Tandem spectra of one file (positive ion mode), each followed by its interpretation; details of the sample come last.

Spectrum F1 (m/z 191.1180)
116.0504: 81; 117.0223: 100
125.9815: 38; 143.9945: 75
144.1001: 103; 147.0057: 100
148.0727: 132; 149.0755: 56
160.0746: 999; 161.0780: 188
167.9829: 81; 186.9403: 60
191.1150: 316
Ion C11H15N2O+, likely [M+H]+ of C11H14N2O; structure open. Class: Indoles and derivatives. A better scan would help confirm this. Confidence 0.93. Retention 0.6 min.
Possible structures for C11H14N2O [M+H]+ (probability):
- N-Methylserotonin, CNCCc1c[nH]c2ccc(O)cc12 0.22
- Norpsilocin, CNCCc1c[nH]c2cccc(O)c12 0.06
- alline, CN1CCC2(O)c3ccccc3NC12 0.04
- other 0.68
Peak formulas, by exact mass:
- 116.0504 = C8H6N+ (C3H9NO lost)
- 160.0746 = C10H10NO+ (CH5N lost)

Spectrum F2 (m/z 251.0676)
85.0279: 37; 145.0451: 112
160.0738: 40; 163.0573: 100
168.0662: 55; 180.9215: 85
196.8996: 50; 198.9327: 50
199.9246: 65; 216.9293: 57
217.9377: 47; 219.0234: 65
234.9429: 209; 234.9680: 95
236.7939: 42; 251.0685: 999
Best ion formula, uncertain: C14H12NaO3+. This ion alone may not settle the call. Retention 0.6 min.

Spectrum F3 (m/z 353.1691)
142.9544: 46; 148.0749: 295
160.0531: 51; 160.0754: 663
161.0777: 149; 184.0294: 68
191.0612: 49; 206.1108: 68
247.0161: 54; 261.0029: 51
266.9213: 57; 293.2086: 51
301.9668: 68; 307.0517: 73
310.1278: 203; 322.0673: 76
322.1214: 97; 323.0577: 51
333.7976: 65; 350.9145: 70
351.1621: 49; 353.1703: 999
Tentatively CNCCc1c[nH]c2ccc(OC3OC(CO)C(O)C(O)C3O)cc12 or a related isomer (C17H24N2O6, [M+H]+). A better scan would help confirm this. Confidence 0.58. Retention 0.6 min.
Possible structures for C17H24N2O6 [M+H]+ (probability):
- CNCCc1c[nH]c2ccc(OC3OC(CO)C(O)C(O)C3O)cc12 0.58
- CNCCc1c[nH]c2cc(OC3OC(CO)C(O)C(O)C3O)ccc12 (in silico) 0.03
- other 0.39
Peak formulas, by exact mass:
- 148.0749 = C9H10NO+
- 160.0754 = C10H10NO+ (C7H15NO5 lost)
- 191.0612 = C13H7N2+ (C4H18O6 lost)
- 310.1278 = C15H20NO6+ (C2H5N lost)
- 353.1703 = precursor

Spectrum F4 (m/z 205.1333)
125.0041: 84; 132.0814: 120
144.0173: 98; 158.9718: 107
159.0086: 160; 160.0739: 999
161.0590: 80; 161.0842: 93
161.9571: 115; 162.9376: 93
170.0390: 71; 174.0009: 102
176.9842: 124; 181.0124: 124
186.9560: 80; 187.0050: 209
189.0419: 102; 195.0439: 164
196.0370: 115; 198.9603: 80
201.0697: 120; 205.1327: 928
Best ion formula, uncertain: C12H17N2O+. Much of the strong signal is not assigned to this ion. Retention 0.6 min.

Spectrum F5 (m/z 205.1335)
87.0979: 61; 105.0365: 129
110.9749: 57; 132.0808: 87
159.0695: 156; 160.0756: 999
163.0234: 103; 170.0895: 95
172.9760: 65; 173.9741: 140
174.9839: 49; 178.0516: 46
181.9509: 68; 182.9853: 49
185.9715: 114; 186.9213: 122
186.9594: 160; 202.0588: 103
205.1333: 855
Ion C12H17N2O+, likely [M+H]+ of C12H16N2O; structure open. Retention 0.6 min.

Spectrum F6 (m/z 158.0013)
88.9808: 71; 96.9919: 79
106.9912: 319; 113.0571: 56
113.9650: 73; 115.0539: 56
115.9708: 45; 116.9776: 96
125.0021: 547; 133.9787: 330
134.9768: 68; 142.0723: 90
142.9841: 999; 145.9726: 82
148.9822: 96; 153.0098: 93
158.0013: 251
Reads as inorganic or metal-containing ion. Confidence 0.80. Retention 0.6 min.

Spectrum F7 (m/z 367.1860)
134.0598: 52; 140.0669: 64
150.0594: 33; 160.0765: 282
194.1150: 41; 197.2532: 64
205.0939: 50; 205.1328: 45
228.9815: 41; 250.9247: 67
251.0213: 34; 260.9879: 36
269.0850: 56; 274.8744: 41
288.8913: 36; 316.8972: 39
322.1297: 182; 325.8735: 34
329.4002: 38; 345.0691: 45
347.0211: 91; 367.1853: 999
Composition C18H27N2O6+; not identified further. A better scan would help confirm this. Retention 0.7 min.

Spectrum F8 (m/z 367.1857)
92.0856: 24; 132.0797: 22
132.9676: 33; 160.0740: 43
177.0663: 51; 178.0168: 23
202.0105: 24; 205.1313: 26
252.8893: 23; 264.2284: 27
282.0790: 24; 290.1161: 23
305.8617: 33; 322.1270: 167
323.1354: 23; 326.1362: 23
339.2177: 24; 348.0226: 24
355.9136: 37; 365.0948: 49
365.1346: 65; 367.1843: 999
Composition C18H27N2O6+; not identified further. A better scan would help confirm this. Retention 0.7 min.

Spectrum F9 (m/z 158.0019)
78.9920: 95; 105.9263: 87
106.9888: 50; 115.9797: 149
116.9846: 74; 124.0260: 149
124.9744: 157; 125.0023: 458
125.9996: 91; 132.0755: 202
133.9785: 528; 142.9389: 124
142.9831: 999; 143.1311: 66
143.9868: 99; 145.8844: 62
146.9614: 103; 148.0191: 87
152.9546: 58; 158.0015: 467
Reads as inorganic or metal-containing ion. Confidence 0.80. Retention 0.7 min.

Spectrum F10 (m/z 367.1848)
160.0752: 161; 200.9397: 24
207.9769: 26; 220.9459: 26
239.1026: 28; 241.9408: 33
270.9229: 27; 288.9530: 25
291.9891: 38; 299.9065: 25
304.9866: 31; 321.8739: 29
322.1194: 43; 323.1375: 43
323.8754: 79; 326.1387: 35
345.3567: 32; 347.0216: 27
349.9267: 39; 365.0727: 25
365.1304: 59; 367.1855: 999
Composition C18H27N2O6+; not identified further. A better scan would help confirm this. Retention 0.7 min.

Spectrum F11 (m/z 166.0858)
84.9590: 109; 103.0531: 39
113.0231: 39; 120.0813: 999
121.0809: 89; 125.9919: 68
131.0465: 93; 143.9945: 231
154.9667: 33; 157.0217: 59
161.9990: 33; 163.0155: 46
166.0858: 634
Ion C9H12NO2+, likely [M+H]+ of C9H11NO2; structure open. A better scan would help confirm this. Confidence 0.86. Retention 0.7 min.
Possible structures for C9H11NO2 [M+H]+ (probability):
- Phenylalanine, NC(Cc1ccccc1)C(=O)O 0.31
- 4-ethenyl-5-methyl-3,4-dihydropyridine-6-carboxylic acid, C=CC1CC=NC(C(=O)O)=C1C 0.03
- other 0.66
Peak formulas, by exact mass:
- 120.0813 = C8H10N+ (CH2O2 lost)
- 166.0858 = precursor

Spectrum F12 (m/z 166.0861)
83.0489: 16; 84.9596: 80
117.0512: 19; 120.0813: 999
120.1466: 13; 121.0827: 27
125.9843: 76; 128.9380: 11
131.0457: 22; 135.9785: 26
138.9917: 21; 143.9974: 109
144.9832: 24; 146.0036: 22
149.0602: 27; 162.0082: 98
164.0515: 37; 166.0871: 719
[M+H]+ of C9H11NO2: Phenylalanine, NC(Cc1ccccc1)C(=O)O. Class: Carboxylic acids and derivatives. A better scan would help confirm this. Confidence 0.91. Retention 0.7 min.
Possible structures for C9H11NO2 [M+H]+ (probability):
- Phenylalanine, NC(Cc1ccccc1)C(=O)O 0.91
- other 0.09
Peak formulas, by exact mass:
- 120.0813 = C8H10N+ phenylalanine immonium
- 166.0871 = precursor

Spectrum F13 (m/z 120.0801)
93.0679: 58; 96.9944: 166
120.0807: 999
Composition C8H10N+; not identified further. A better scan would help confirm this. Retention 0.8 min.

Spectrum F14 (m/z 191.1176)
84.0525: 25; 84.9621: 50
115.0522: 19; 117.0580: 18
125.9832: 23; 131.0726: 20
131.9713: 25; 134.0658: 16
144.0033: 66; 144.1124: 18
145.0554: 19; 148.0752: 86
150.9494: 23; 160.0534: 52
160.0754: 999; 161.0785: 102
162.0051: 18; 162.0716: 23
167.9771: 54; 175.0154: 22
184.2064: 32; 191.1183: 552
Ion C11H15N2O+, likely [M+H]+ of C11H14N2O; structure open. Class: Indoles and derivatives. A better scan would help confirm this. Confidence 0.93. Retention 0.8 min.
Possible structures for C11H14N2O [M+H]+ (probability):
- N-Methylserotonin, CNCCc1c[nH]c2ccc(O)cc12 0.22
- Norpsilocin, CNCCc1c[nH]c2cccc(O)c12 0.06
- alline, CN1CCC2(O)c3ccccc3NC12 0.04
- other 0.68
Peak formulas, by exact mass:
- 148.0752 = C9H10NO+ (C2H5N lost)
- 160.0754 = C10H10NO+ (CH5N lost)
- 191.1183 = precursor

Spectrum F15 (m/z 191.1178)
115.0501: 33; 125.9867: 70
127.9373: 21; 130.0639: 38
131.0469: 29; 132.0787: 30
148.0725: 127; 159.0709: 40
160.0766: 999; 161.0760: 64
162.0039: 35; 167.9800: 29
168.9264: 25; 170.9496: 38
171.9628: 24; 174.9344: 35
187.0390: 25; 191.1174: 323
Ion C11H15N2O+, likely [M+H]+ of C11H14N2O; structure open. Class: Indoles and derivatives. A better scan would help confirm this. Confidence 0.93. Retention 0.8 min.
Possible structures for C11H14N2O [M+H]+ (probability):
- N-Methylserotonin, CNCCc1c[nH]c2ccc(O)cc12 0.22
- Norpsilocin, CNCCc1c[nH]c2cccc(O)c12 0.06
- alline, CN1CCC2(O)c3ccccc3NC12 0.04
- other 0.68
Peak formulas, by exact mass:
- 160.0766 = C10H10NO+ (CH5N lost)
- 191.1174 = precursor

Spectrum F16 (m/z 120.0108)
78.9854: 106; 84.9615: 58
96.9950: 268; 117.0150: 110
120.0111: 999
Best ion formula, uncertain: C3H6NO2S+. A better scan would help confirm this. Retention 0.8 min.

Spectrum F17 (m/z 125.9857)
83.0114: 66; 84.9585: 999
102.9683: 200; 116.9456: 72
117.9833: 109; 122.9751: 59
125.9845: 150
Probably not a sample metabolite as such: magnesium adduct ion, MgC3H4NOS+. Confidence 0.61. Retention 1.0 min.

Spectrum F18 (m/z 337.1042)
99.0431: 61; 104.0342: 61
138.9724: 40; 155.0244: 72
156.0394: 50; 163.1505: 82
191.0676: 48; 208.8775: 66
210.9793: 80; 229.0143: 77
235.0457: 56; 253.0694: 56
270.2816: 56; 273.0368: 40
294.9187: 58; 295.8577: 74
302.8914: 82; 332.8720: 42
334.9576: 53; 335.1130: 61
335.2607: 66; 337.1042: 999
Best ion formula, uncertain: C18H18NaO5+. This ion alone may not settle the call. Retention 1.0 min.

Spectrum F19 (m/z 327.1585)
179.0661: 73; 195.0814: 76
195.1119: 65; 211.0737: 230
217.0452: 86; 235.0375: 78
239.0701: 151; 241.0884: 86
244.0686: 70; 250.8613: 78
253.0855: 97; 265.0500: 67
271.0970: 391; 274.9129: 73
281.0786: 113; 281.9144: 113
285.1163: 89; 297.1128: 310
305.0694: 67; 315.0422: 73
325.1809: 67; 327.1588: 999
Best ion formula, uncertain: C20H23O4+. Retention 1.0 min.

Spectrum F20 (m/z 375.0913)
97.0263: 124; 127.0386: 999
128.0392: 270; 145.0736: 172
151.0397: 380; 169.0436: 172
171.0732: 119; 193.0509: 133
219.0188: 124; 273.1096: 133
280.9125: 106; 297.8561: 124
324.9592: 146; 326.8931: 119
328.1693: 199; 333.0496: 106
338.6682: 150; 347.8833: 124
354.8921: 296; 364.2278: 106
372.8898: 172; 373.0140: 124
Best ion formula, uncertain: C15H19O11+. A better scan would help confirm this. Much of the strong signal is not assigned to this ion. Retention 1.0 min.

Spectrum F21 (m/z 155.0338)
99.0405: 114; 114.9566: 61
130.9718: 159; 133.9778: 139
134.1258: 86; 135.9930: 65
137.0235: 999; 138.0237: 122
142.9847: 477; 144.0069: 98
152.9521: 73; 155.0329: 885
Composition C7H7O4+; not identified further. A better scan would help confirm this. Retention 1.0 min.

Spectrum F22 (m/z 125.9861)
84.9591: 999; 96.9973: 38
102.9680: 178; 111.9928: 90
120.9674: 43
Probably not a sample metabolite as such: calcium adduct ion, CaC3H4NO2+. Confidence 0.85. Retention 1.0 min.

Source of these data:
Sample origin: Citrus sinensis
Acquired on: maXis 4G
Preparation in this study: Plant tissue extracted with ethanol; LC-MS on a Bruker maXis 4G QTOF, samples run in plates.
Run details: health: Sick; material: Budwood; hlb disease rating: 4; strain: Ruby Red; genotype: rootstock: 897 (Cleo x Flying Dragon Trifoliate)
Study: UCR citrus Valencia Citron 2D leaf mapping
